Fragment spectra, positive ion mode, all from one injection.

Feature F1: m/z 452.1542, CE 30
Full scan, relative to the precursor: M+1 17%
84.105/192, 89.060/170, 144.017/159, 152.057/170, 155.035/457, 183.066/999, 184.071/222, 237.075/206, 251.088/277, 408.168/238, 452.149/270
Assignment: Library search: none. No confident formula. By mass alone: 155.035 C7H7O4+, 89.060 C4H9O2+. Often a marker: 89.060 (polyethylene glycol unit); isomers are possible. Elutes at 5.8 min.

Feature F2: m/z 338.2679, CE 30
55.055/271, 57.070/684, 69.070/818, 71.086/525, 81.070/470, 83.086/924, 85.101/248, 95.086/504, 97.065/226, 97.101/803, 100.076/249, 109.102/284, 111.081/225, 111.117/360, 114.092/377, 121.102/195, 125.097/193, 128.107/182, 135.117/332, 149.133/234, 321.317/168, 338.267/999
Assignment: Ion formula probably C18H37NNaO3+. Another ion of the same compound would help confirm this. The spectrum may be mixed. Elutes at 5.8 min.
Peak assignments: 55.055 C4H7+ | 57.070 C4H9+ | 69.070 C5H9+ | 71.086 C5H11+ | 81.070 C6H9+ | 83.086 C6H11+ | 85.101 C6H13+ | 95.086 C7H11+ | 97.065 C6H9O+ | 97.101 C7H13+ | 100.076 C5H10NO+ | 109.102 C8H13+ | 111.081 C7H11O+ | 111.117 C8H15+ | 114.092 C6H12NO+ | 121.102 C9H13+ | 125.097 C8H13O+ | 128.107 C7H14NO+ | 135.117 C10H15+ | 149.133 C11H17+ | 338.267 C18H37NNaO3+ (precursor)

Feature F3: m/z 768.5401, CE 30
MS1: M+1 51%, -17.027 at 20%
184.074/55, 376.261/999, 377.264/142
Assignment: [2M+NH4]+ of C21H33N3O3, probably CC(C)(C)C(=O)Nc1cc(NC(=O)C(C)(C)C)cc(NC(=O)C(C)(C)C)c1. Another ion of the same compound would help confirm this. Elutes at 5.8 min.
Peak assignments: 376.261 C21H34N3O3+

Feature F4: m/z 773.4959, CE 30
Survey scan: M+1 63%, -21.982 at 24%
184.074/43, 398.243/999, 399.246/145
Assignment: [2M+Na]+ of C21H33N3O3, probably CC(C)(C)C(=O)Nc1cc(NC(=O)C(C)(C)C)cc(NC(=O)C(C)(C)C)c1. Another ion of the same compound would help confirm this. Elutes at 5.8 min.
Peak assignments: 184.074 C10H11NNaO+ | 398.243 C21H33N3NaO3+

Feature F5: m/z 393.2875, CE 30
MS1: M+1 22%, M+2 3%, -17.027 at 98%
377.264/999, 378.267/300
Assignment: The ion is C21H37N4O3+. Another ion of the same compound would help confirm this. Elutes at 5.8 min.

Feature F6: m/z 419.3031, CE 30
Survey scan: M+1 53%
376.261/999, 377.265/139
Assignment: Ion formula probably C23H39N4O3+. Elutes at 5.8 min.
Peak assignments: 376.261 C21H34N3O3+ (C2H5N lost)

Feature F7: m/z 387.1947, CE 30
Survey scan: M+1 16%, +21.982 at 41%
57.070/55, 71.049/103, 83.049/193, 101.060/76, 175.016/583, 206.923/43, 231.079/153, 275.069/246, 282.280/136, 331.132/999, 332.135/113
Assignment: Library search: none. Candidate ion formulas, none certain: C19H32O6P+ 0.35. Neutral losses: C4H8 to 331.132. By mass alone: 101.060 C5H9O2+, 83.049 C5H7O+, 71.049 C4H7O+, 57.070 C4H9+. Elutes at 5.8 min.

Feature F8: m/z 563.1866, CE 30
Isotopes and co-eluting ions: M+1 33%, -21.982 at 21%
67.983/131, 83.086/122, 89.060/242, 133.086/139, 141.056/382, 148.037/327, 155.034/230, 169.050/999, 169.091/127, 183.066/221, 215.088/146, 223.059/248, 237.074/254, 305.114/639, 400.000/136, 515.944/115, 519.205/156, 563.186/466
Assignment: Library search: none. No confident formula. By mass alone: 169.050 C8H9O4+, 133.086 C6H13O3+, 89.060 C4H9O2+. Often a marker: 89.060 (polyethylene glycol unit); isomers are possible. Elutes at 5.8 min.

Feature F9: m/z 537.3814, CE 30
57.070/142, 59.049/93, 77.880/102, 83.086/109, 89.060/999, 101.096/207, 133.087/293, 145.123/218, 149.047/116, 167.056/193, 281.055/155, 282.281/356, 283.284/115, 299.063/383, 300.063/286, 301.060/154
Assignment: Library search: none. No confident formula. By mass alone: 149.047 C6H5N4O+, 145.123 C8H17O2+, 133.087 C6H13O3+, 101.096 C6H13O+, 89.060 C4H9O2+, 83.086 C6H11+, 59.049 C3H7O+, 57.070 C4H9+. Often a marker: 133.087 (polyethylene glycol unit), 89.060 (polyethylene glycol unit); isomers are possible. The spectrum may be mixed. Elutes at 5.8 min.

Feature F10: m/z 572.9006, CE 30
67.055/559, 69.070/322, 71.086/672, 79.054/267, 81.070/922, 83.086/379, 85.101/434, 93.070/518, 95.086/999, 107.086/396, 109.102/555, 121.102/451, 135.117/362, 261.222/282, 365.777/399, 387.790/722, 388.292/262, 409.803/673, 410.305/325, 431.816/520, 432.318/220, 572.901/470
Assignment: Likely multiply charged ion. Another ion of the same compound would help confirm this. The spectrum may be mixed. Elutes at 5.8 min.

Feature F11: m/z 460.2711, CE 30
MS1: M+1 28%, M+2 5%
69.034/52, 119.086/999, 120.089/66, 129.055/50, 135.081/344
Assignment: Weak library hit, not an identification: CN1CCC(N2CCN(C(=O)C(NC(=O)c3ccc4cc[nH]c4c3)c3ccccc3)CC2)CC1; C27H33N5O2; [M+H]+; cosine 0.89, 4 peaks. Candidate ion formulas, none certain: C26H38NO6+ 0.90. If C26H38NO6+: fragments: 135.081 C9H11O+, 129.055 C6H9O3+, 119.086 C9H11+, 69.034 C4H5O+. Elutes at 5.8 min.

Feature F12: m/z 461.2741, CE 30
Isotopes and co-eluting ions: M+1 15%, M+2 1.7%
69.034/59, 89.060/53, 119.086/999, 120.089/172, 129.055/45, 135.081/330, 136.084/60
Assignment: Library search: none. No confident formula. By mass alone: 135.081 C9H11O+, 119.086 C9H11+, 89.060 C4H9O2+, 69.034 C4H5O+. Elutes at 5.9 min.

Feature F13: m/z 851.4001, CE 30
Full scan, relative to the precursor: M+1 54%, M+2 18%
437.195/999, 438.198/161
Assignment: Ion formula probably C48H60NaO12+. Elutes at 5.9 min.
Peak assignments: 437.195 C24H30NaO6+

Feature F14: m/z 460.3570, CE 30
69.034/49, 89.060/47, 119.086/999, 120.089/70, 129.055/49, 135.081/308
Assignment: Likely multiply charged ion. Another ion of the same compound would help confirm this. The spectrum may be mixed. Elutes at 5.9 min.

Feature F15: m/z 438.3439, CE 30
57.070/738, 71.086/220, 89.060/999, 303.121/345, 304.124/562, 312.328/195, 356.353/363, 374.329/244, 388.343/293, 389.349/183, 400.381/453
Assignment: Likely multiply charged ion. Another ion of the same compound would help confirm this. The spectrum may be mixed. Elutes at 5.9 min.

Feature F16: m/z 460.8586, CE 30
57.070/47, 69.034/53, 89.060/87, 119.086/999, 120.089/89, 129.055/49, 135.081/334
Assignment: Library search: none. No confident formula. By mass alone: 135.081 C9H11O+, 119.086 C9H11+, 89.060 C4H9O2+, 69.034 C4H5O+. The spectrum may be mixed. Elutes at 5.9 min.

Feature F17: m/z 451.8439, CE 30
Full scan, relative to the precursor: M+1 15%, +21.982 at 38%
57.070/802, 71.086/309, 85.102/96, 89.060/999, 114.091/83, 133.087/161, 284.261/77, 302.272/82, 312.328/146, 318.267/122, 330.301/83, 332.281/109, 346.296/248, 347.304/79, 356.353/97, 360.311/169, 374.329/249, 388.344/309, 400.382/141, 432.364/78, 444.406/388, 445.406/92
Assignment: Likely multiply charged ion. Another ion of the same compound would help confirm this. Elutes at 5.9 min.

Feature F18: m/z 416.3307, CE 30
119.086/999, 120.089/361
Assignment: Likely multiply charged ion. Another ion of the same compound would help confirm this. The spectrum may be mixed. Elutes at 5.9 min.

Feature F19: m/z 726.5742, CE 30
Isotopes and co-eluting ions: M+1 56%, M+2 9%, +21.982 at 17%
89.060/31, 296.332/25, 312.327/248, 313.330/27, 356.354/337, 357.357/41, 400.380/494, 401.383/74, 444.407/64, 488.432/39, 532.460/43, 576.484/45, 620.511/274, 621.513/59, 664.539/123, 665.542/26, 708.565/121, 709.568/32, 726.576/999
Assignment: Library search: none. Candidate ion formulas, none certain: C38H80NO11+ 0.78. If right, neutral C38H79NO11, [M+H]+. If C38H80NO11+: fragments: 708.565 C38H78NO10+, 664.539 C36H74NO9+, 620.511 C34H70NO8+, 576.484 C32H66NO7+, 532.460 C30H62NO6+, 488.432 C28H58NO5+, 444.407 C26H54NO4+, 400.380 C24H50NO3+, 356.354 C22H46NO2+, 312.327 C20H42NO+, 296.332 C20H42N+. Neutral losses: H2O to 708.565. Elutes at 5.9 min.

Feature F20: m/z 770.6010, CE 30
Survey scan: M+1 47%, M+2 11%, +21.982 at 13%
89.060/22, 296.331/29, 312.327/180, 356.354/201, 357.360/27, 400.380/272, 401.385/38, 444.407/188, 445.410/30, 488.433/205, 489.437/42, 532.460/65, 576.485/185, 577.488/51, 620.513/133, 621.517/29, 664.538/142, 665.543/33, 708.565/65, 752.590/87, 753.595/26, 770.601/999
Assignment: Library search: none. No confident formula. Neutral losses: H2O to 752.590. By mass alone: 89.060 C4H9O2+. Elutes at 5.9 min.

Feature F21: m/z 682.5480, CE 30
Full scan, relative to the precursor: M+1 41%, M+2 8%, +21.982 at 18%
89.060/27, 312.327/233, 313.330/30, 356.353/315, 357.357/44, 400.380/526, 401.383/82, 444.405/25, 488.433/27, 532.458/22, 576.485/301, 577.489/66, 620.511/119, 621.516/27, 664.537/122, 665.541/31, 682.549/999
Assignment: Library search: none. Candidate ion formulas, none certain: C36H76NO10+ 0.81. If right, neutral C36H75NO10, [M+H]+. If C36H76NO10+: fragments: 664.537 C36H74NO9+, 620.511 C34H70NO8+, 576.485 C32H66NO7+, 532.458 C30H62NO6+, 488.433 C28H58NO5+, 444.405 C26H54NO4+, 400.380 C24H50NO3+, 356.353 C22H46NO2+, 312.327 C20H42NO+. Neutral losses: H2O to 664.537. Elutes at 5.9 min.

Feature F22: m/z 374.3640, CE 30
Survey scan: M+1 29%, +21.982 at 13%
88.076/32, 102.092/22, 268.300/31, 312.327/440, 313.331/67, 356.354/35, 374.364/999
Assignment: [M+H]+ of C22H47NO3; probably 2-[hexadecyl-[2-(2-hydroxyethoxy)ethyl]amino]ethanol, CCCCCCCCCCCCCCCCN(CCO)CCOCCO or a near isomer. Likely class: Organonitrogen compounds. Elutes at 5.9 min.
Possible structures for C22H47NO3 [M+H]+ (probability): 71% 2-[hexadecyl-[2-(2-hydroxyethoxy)ethyl]amino]ethanol, CCCCCCCCCCCCCCCCN(CCO)CCOCCO | 29% not listed
Peak assignments: 88.076 C4H10NO+ | 102.092 C5H12NO+ | 268.300 C18H38N+ | 312.327 C20H42NO+ (C2H6O2 lost) | 356.354 C22H46NO2+ (H2O lost) | 374.364 C22H48NO3+ (precursor)

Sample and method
Instrument: Thermo Orbitrap Exploris 120
This injection: group: thermophile; treatment: thermophilic isolate inoculated, 55 C for 48 hours; material: sterilized milk culture; method: positive ion mode; strain: isolate FR1; chromatography: Reversed phase; ACQUITY UPLC HSS T3 (150 x 2.1mm,1.8um)
Title: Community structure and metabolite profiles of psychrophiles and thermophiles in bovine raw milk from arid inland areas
